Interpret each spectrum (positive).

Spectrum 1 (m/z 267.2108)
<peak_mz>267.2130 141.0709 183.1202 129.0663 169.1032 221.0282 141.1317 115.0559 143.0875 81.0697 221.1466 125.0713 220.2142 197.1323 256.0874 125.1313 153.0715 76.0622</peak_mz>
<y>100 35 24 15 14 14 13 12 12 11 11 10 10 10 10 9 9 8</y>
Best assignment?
Fragments with one fitting formula: 81.0697 C6H9+. No confident formula. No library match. Observed at 9.3 min.

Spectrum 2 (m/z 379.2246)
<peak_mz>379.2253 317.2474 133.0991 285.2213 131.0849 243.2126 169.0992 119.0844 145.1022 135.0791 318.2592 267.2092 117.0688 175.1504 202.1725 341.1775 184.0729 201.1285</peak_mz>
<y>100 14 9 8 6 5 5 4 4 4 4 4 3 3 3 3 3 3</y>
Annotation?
Tentative composition C23H32NaO3+. Observed at 9.5 min.

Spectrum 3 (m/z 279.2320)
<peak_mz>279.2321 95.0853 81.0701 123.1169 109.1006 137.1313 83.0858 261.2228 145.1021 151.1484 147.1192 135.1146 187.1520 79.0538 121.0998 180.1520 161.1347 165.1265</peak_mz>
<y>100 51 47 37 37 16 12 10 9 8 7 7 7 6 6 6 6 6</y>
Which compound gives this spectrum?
Likely the lipid FA 18:3 (C18H30O2, [M+H]+). (p = 0.81). Observed at 9.5 min.
Peak formulas, by exact mass: 279.2321: precursor; 261.2228: C18H29O+ (H2O lost); 151.1484: C11H19+; 145.1021: C11H13+; 123.1169: C9H15+; 109.1006: C8H13+; 95.0853: C7H11+; 83.0858: C6H11+; 81.0701: C6H9+; 79.0538: C6H7+

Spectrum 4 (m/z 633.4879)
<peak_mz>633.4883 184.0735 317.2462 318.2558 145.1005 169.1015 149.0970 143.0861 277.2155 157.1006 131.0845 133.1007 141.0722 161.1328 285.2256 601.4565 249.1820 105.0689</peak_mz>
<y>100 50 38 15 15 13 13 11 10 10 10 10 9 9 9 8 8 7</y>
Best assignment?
The ion at 317.2462 would be the monomer if this is a proton-bound dimer. Fragments with one fitting formula: 169.1015 C13H13+, 161.1328 C12H17+, 143.0861 C11H11+. No confident formula. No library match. Observed at 9.4 min.

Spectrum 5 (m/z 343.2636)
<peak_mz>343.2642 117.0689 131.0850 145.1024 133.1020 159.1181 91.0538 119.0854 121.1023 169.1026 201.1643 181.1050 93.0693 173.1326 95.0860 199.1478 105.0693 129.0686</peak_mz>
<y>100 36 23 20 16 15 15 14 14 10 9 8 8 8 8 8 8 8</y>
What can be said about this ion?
The ion is C23H35O2+. (p = 1.00). Observed at 9.5 min.
Peak formulas, by exact mass: 343.2642: precursor; 201.1643: C15H21+; 199.1478: C15H19+; 173.1326: C13H17+; 145.1024: C11H13+; 133.1020: C10H13+; 131.0850: C10H11+; 121.1023: C9H13+; 119.0854: C9H11+; 105.0693: C8H9+; 95.0860: C7H11+; 93.0693: C7H9+; 91.0538: C7H7+

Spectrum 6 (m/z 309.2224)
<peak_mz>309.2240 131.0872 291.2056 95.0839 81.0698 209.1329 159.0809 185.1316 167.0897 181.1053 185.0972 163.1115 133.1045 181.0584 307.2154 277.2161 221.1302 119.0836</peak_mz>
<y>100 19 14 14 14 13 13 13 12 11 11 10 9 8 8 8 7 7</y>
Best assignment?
Fragments with one fitting formula: 81.0698 C6H9+. No confident formula. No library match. Observed at 9.3 min.

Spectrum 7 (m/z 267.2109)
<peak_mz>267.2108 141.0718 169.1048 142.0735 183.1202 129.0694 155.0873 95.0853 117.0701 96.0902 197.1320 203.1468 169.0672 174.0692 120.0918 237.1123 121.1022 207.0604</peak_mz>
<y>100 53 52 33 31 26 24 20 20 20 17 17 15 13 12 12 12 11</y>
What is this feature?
Tentative composition C20H27+. A better scan would help confirm this. Much of the strong signal is not assigned to this ion. Observed at 9.3 min.

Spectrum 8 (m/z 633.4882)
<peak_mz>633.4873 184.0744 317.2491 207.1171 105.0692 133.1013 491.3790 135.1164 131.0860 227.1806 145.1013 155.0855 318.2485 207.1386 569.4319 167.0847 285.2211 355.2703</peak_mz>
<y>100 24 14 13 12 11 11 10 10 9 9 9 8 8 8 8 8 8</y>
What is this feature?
The ion at 317.2491 would be the monomer if this is a proton-bound dimer. Fragments with one fitting formula: 155.0855 C12H11+, 145.1013 C11H13+, 133.1013 C10H13+, 131.0860 C10H11+. No confident formula. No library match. Observed at 9.4 min.

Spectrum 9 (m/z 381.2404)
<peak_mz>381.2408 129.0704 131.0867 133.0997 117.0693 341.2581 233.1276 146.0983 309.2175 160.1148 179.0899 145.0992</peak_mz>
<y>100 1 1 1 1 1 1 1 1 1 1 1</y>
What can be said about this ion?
Tentative composition C23H34NaO3+. (p = 0.71). Observed at 9.3 min.
Peak formulas, by exact mass: 381.2408: precursor; 131.0867: C10H11+; 129.0704: C10H9+; 117.0693: C9H9+

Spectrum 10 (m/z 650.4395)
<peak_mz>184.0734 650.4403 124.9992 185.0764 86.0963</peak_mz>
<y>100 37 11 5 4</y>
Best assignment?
Tentatively the lipid PC 25:1;O (C33H64NO9P, [M+H]+). A better scan would help confirm this. (p = 0.69). Observed at 9.3 min.
Peak formulas, by exact mass: 650.4403: precursor; 184.0734: C5H15NO4P+; 124.9992: C2H6O4P+

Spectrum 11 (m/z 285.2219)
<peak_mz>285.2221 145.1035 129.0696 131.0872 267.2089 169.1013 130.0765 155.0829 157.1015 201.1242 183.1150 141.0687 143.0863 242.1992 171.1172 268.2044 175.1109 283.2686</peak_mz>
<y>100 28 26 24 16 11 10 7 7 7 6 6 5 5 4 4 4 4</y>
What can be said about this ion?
Tentative composition C20H29O+. Observed at 9.3 min.

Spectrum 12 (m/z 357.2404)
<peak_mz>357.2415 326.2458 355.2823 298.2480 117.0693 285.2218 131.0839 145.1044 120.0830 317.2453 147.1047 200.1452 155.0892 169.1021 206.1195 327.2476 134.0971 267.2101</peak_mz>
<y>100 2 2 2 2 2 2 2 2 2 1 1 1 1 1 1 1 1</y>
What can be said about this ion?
Tentative composition C21H34NaO3+. A better scan would help confirm this. Observed at 9.2 min.

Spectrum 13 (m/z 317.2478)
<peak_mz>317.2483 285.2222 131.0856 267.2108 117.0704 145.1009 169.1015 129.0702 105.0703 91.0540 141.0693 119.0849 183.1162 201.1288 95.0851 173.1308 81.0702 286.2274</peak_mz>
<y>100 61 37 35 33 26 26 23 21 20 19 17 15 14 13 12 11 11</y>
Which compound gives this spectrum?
Ion C21H33O2+, likely [M+H]+ of C21H32O2; structure open. (p = 0.76). Observed at 9.2 min.
Peak formulas, by exact mass: 317.2483: precursor; 285.2222: C20H29O+ (CH4O lost); 267.2108: C20H27+ (CH6O2 lost); 169.1015: C13H13+; 145.1009: C11H13+; 141.0693: C11H9+; 131.0856: C10H11+; 129.0702: C10H9+; 119.0849: C9H11+; 117.0704: C9H9+; 105.0703: C8H9+; 95.0851: C7H11+; 91.0540: C7H7+; 81.0702: C6H9+

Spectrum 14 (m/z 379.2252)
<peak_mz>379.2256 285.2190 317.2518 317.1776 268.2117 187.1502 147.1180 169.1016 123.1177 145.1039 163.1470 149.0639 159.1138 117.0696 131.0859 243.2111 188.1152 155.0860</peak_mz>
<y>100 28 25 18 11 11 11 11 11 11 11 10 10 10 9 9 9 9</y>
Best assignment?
Fragments with one fitting formula: 169.1016 C13H13+, 155.0860 C12H11+, 131.0859 C10H11+, 117.0696 C9H9+. No confident formula. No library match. Observed at 9.5 min.

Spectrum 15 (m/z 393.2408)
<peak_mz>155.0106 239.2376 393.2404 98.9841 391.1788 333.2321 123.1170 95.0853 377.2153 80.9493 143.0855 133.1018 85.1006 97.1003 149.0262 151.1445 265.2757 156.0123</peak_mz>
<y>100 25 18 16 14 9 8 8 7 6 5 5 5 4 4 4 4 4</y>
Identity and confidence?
Tentative composition C19H38O6P+. (p = 0.86). Observed at 9.2 min.
Ranked candidates for C19H37O6P [M+H]+: CPA(16:0/0:0), CCCCCCCCCCCCCCCC(=O)OCC1COP(=O)(O)O1, p=0.44; not listed, p=0.56
Peak formulas, by exact mass: 393.2404: precursor; 239.2376: C16H31O+; 155.0106: C3H8O5P+; 143.0855: C11H11+; 133.1018: C10H13+; 123.1170: C9H15+; 98.9841: H4O4P+; 95.0853: C7H11+; 85.1006: C6H13+

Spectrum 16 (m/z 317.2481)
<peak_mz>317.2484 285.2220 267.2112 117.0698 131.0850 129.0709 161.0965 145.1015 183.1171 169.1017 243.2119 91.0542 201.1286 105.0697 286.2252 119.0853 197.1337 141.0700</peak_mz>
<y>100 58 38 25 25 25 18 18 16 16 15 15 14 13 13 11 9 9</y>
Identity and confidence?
Ion C21H33O2+, likely [M+H]+ of C21H32O2; structure open. Class: Fatty Acyls. (p = 0.76). Observed at 9.3 min.
Peak formulas, by exact mass: 317.2484: precursor; 285.2220: C20H29O+ (CH4O lost); 267.2112: C20H27+ (CH6O2 lost); 243.2119: C18H27+ (C3H6O2 lost); 201.1286: C14H17O+; 169.1017: C13H13+; 161.0965: C11H13O+; 145.1015: C11H13+; 141.0700: C11H9+; 131.0850: C10H11+; 129.0709: C10H9+; 119.0853: C9H11+; 117.0698: C9H9+; 105.0697: C8H9+; 91.0542: C7H7+

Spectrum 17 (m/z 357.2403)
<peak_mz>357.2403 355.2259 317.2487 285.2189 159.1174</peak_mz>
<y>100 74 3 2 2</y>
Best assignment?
Tentative composition C21H34NaO3+. A better scan would help confirm this. Observed at 9.5 min.

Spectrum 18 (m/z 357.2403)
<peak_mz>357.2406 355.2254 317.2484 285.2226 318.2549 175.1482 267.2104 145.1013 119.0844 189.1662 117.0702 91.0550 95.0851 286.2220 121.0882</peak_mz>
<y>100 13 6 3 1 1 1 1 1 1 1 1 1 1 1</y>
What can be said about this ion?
Tentative composition C21H34NaO3+. A better scan would help confirm this. Observed at 9.5 min.

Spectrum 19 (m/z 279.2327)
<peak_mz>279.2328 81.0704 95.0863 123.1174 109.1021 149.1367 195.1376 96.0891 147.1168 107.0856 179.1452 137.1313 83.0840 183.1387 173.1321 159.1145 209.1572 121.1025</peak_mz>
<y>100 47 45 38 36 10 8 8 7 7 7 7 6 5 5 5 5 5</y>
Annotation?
Likely the lipid FA 18:3 (C18H30O2, [M+H]+). (p = 0.80). Observed at 9.5 min.
Peak formulas, by exact mass: 279.2328: precursor; 195.1376: C12H19O2+ (C6H12 lost); 183.1387: C11H19O2+ (C7H12 lost); 147.1168: C11H15+; 123.1174: C9H15+; 109.1021: C8H13+; 107.0856: C8H11+; 95.0863: C7H11+; 81.0704: C6H9+

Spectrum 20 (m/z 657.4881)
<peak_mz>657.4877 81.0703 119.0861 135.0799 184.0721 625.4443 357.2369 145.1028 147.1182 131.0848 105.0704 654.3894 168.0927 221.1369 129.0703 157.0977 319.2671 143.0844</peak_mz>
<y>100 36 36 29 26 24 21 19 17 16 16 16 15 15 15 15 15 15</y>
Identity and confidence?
Fragments with one fitting formula: 157.0977 C7H13N2O2+, 129.0703 C10H9+, 119.0861 C9H11+, 105.0704 C8H9+, 81.0703 C6H9+. No confident formula. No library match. Observed at 9.4 min.

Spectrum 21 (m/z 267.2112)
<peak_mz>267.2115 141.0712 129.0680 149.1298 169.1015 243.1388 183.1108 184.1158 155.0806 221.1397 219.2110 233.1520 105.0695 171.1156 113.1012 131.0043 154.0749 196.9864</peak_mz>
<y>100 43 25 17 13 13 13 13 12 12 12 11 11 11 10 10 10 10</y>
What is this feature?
Tentative composition C20H27+. A better scan would help confirm this. Observed at 9.2 min.

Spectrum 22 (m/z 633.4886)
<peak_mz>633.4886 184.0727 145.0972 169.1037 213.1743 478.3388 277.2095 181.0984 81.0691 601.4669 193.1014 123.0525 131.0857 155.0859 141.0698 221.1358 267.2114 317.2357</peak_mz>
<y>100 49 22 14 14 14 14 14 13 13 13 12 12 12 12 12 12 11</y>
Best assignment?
Fragments with one fitting formula: 155.0859 C12H11+, 145.0972 C6H13N2O2+, 141.0698 C11H9+, 131.0857 C10H11+. No confident formula. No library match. Observed at 9.3 min.

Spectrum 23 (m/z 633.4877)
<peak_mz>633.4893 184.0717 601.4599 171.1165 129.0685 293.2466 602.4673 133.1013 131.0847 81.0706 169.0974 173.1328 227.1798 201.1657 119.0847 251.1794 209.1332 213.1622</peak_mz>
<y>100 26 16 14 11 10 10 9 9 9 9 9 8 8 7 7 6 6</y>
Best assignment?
Fragments with one fitting formula: 173.1328 C13H17+, 171.1165 C13H15+, 169.0974 C8H13N2O2+, 133.1013 C10H13+, 81.0706 C6H9+. No confident formula. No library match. Observed at 9.2 min.

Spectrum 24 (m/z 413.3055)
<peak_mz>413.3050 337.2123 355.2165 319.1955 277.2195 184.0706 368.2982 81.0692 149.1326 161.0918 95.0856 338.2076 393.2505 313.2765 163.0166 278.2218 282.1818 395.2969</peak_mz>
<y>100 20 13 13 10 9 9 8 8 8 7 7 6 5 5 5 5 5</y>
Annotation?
Fragments with one fitting formula: 161.0918 C6H13N2O3+, 149.1326 C11H17+, 95.0856 C7H11+. No confident formula. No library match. Observed at 9.3 min.

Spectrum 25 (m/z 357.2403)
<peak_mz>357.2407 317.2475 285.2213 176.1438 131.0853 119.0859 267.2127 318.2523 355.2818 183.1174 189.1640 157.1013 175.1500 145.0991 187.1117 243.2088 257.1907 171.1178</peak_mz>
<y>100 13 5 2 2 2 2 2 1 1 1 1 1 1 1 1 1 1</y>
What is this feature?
Ion C21H34NaO3+, likely [M+Na]+ of C21H34O3; structure open. (p = 0.79). Observed at 9.5 min.
Ranked candidates for C21H34O3 [M+Na]+: CC(=O)C1(O)CCC2C3CCC4CC(O)CCC4(C)C3CCC21C, p=0.17; not listed, p=0.83
Peak formulas, by exact mass: 357.2407: precursor; 317.2475: C21H33O2+ (HNaO lost); 285.2213: C20H29O+ (CH5NaO2 lost); 257.1907: C18H25O+; 189.1640: C14H21+; 187.1117: C13H15O+; 183.1174: C14H15+; 171.1178: C13H15+; 157.1013: C12H13+; 131.0853: C10H11+; 119.0859: C9H11+

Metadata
Organism: Homo sapiens
MS platform: maXis 4G
Preparation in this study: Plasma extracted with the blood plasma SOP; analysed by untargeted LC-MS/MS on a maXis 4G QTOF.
Clinical group: healthy
Material: blood plasma
Title: Nobel twin study blood plasma
Repository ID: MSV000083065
